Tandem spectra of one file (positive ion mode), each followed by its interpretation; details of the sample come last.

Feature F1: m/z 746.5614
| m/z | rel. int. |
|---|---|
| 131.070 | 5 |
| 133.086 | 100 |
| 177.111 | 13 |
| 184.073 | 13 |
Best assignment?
[M+NH4]+ of C37H76O13; a weak lead is CCCCCCCCCCCCCOCCOCCOCCOCCOCCOCCOCCOCCOCCOCCOCCOCCO or something close to it. (p = 0.51). It comes off at 19.6 min.
Chance of each structure for C37H76O13 [M+NH4]+: CCCCCCCCCCCCCOCCOCCOCCOCCOCCOCCOCCOCCOCCOCCOCCOCCO, p=0.34; something else, p=0.66
Fragment ions: 177.111: C8H17O4+; 133.086: C6H13O3+; 131.070: C6H11O3+

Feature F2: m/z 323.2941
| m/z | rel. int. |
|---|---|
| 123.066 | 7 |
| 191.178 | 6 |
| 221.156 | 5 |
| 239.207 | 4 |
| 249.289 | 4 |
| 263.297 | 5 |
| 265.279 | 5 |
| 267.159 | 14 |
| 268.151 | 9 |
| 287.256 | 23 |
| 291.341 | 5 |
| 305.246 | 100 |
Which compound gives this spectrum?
Ion formula C21H39O2+; adduct and structure open. A better scan would help confirm this. Some main peaks are unassigned, so the spectrum may be mixed. It comes off at 19.7 min.

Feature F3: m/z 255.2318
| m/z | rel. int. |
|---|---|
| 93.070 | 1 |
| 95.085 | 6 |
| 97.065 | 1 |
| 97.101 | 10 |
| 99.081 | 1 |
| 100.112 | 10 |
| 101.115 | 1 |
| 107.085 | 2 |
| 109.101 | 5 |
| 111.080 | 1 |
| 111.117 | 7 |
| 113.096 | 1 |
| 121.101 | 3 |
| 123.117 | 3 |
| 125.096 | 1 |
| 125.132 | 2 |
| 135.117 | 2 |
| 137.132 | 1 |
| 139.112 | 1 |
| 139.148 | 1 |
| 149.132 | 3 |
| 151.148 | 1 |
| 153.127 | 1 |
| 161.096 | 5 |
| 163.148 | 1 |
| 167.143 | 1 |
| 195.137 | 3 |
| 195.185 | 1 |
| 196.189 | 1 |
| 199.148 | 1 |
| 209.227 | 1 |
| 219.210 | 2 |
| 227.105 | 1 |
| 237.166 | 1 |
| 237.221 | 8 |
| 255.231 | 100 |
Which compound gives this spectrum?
Ion formula C16H31O2+; adduct and structure open. (p = 1.00). It comes off at 19.9 min.
Fragment ions: 255.231: precursor; 237.221: C16H29O+ (H2O lost); 219.210: C16H27+ (2 H2O lost); 209.227: C15H29+ (CH2O2 lost); 167.143: C11H19O+ (C5H12O lost); 153.127: C10H17O+; 151.148: C11H19+; 139.148: C10H19+; 139.112: C9H15O+; 137.132: C10H17+; 135.117: C10H15+; 125.132: C9H17+; 125.096: C8H13O+; 123.117: C9H15+; 121.101: C9H13+; 113.096: C7H13O+; 111.117: C8H15+; 111.080: C7H11O+; 109.101: C8H13+; 107.085: C8H11+; 99.081: C6H11O+; 97.101: C7H13+; 97.065: C6H9O+; 95.085: C7H11+; 93.070: C7H9+

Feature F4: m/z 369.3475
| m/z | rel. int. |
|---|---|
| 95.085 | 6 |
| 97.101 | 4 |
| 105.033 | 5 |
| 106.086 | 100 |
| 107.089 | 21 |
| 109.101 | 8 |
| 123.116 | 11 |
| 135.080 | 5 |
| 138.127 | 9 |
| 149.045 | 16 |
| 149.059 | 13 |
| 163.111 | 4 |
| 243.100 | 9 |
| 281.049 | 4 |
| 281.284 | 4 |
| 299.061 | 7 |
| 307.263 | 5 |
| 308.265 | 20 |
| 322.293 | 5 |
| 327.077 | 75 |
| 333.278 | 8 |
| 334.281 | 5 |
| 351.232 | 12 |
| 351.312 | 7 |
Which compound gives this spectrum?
Small ions: 138.127 C9H16N+, 123.116 C9H15+, 109.101 C8H13+, 106.086 C4H12NO2+, 95.085 C7H11+. It comes off at 20.4 min.

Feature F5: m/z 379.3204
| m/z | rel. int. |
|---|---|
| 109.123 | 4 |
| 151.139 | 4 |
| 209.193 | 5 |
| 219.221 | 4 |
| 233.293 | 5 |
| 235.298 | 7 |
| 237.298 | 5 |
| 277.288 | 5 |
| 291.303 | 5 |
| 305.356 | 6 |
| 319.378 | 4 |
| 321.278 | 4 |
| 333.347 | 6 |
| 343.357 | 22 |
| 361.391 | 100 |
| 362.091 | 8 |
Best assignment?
Ion formula C24H43O3+; adduct and structure open. A better scan would help confirm this. Some main peaks are unassigned, so the spectrum may be mixed. It comes off at 20.7 min.

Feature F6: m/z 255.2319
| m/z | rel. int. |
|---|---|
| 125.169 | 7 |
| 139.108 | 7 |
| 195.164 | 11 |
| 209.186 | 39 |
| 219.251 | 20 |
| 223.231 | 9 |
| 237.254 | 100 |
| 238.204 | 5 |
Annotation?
Ion formula C16H31O2+; adduct and structure open. A better scan would help confirm this. Some main peaks are unassigned, so the spectrum may be mixed. It comes off at 20.9 min.

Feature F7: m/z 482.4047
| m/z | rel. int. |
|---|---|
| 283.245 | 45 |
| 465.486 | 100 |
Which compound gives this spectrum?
Ion formula C25H56NO7+; adduct and structure open. A better scan would help confirm this. Some main peaks are unassigned, so the spectrum may be mixed. It comes off at 21.1 min.

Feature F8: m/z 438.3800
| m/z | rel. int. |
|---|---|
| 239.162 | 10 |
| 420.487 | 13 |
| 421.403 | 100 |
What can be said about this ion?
Ion formula C23H52NO6+; adduct and structure open. A better scan would help confirm this. Some main peaks are unassigned, so the spectrum may be mixed. It comes off at 21.7 min.

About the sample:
Source: Homo sapiens
Instrument: LTQ Orbitrap Velos
Sample: time: 48 h; method: lipidomics LC-MS/MS, HSST3 column, positive mode; material: primary lung fibroblasts; treatment: icMERS-CoV infection
Data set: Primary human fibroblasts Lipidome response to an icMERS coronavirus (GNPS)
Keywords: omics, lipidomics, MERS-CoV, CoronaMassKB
